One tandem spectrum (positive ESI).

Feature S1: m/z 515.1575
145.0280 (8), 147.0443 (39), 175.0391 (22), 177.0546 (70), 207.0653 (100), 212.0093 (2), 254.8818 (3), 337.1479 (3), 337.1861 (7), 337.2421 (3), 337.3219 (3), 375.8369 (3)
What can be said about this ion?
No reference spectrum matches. Ranked ion formulas (unconfirmed): C23H31O11S+ (79% of fragment height). Under C23H31O11S+: fragment formulas: 207.0653 C11H11O4+, 177.0546 C10H9O3+, 175.0391 C10H7O3+, 147.0443 C9H7O2+, 145.0280 C9H5O2+. Retention 370 s.

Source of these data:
Organism: Cinnamomum verum
Mass spectrometer: Orbitrap Fusion
Sample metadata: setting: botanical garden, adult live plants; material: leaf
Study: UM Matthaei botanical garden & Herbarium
Tags: Plant peptides
MassIVE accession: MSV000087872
